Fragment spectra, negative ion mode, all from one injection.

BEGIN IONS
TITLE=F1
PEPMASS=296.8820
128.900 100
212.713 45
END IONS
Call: Reads as inorganic or metal-containing ion. This scan alone may not settle the call. Observed at 11.2 min. Collision energy 35.

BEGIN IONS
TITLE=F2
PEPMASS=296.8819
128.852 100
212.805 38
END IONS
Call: Reads as inorganic or metal-containing ion. Observed at 11.2 min. Collision energy 35.

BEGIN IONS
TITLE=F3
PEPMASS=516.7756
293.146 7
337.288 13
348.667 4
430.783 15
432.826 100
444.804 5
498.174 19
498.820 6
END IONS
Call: Reads as inorganic or metal-containing ion. Observed at 11.3 min. Collision energy 35.

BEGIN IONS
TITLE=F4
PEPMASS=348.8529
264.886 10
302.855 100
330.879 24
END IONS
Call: Reads as inorganic or metal-containing ion. Observed at 11.3 min. Collision energy 35.

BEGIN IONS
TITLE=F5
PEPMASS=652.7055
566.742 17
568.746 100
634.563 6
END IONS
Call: Reads as inorganic or metal-containing ion. Observed at 11.3 min. Collision energy 35.

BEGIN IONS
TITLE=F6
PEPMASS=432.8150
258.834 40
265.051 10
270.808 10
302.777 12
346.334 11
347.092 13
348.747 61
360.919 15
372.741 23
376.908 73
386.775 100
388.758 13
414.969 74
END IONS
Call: Reads as inorganic or metal-containing ion. Observed at 11.3 min. Collision energy 35.

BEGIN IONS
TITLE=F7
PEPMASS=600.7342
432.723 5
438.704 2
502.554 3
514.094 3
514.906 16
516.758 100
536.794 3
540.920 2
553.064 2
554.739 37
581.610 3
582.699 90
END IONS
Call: Reads as inorganic or metal-containing ion. Observed at 11.3 min. Collision energy 35.

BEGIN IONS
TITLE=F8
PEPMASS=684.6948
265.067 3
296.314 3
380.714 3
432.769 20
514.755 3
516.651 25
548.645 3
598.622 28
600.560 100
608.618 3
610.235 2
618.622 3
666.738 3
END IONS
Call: Reads as inorganic or metal-containing ion. Observed at 11.4 min. Collision energy 35.

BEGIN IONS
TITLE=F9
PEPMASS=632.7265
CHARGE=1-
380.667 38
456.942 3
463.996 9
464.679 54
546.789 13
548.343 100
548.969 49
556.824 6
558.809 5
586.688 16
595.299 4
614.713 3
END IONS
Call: Reads as inorganic or metal-containing ion. Observed at 11.4 min. Collision energy 35.

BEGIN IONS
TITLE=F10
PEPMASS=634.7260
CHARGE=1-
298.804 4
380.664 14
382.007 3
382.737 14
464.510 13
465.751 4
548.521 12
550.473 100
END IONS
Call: Reads as inorganic or metal-containing ion. Observed at 11.4 min. Collision energy 35.

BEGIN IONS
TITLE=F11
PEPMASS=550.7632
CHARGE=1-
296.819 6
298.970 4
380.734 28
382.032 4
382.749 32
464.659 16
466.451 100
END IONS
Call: Reads as inorganic or metal-containing ion. Observed at 11.5 min. Collision energy 35.

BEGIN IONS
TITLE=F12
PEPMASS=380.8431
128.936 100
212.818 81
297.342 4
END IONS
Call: Reads as inorganic or metal-containing ion. Observed at 11.6 min. Collision energy 35.

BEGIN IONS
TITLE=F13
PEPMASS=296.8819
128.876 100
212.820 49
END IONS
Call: Reads as inorganic or metal-containing ion. This scan alone may not settle the call. Observed at 11.6 min. Collision energy 35.

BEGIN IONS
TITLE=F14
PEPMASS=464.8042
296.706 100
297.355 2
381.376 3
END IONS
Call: Reads as inorganic or metal-containing ion. Observed at 11.6 min. Collision energy 35.

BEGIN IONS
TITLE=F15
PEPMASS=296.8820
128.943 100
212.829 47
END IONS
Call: Reads as inorganic or metal-containing ion. Observed at 11.6 min. Collision energy 35.

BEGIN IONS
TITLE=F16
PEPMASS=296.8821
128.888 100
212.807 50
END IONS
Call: Reads as inorganic or metal-containing ion. Observed at 11.7 min. Collision energy 35.

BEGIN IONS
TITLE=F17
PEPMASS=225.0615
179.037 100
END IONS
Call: Ion formula C7H13O8-; adduct and structure open. This scan alone may not settle the call. Some main peaks are unassigned, so the spectrum may be mixed. Observed at 11.8 min. Collision energy 35.

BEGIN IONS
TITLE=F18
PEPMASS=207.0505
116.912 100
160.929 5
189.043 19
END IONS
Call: Tentative composition C7H11O7-. This ion alone may not settle the call. Some main peaks are unassigned, so the spectrum may be mixed. Observed at 11.9 min. Collision energy 35.

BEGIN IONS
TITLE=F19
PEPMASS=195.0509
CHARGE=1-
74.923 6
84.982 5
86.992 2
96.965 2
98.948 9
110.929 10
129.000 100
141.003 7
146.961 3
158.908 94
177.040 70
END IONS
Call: Tentative composition C6H11O7-. Some main peaks are unassigned, so the spectrum may be mixed. Observed at 12.0 min. Collision energy 35.

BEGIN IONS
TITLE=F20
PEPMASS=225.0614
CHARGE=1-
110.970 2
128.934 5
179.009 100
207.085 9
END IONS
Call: Tentative composition C7H13O8-. Some main peaks are unassigned, so the spectrum may be mixed. Observed at 12.2 min. Collision energy 35.

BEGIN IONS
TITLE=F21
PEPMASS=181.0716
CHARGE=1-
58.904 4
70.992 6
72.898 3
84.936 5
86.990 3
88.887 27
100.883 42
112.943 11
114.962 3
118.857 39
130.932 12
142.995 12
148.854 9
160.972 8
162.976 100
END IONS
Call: Tentative composition C6H13O6-. This scan alone may not settle the call. Some main peaks are unassigned, so the spectrum may be mixed. Observed at 12.3 min. Collision energy 35.

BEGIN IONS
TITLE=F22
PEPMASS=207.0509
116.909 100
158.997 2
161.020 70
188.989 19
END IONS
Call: Tentative composition C7H11O7-. This ion alone may not settle the call. Some main peaks are unassigned, so the spectrum may be mixed. Observed at 12.4 min. Collision energy 35.

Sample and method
Listed for the study as a whole: Petroselinum crispum, blank sample
Mass spectrometer: LTQ-FT (Thermo Fisher Scientific)
This injection: organism: Petroselinum crispum; tissue: shoot; cultivar: Paramount
Project: LC-MS analysis of parsley
Repository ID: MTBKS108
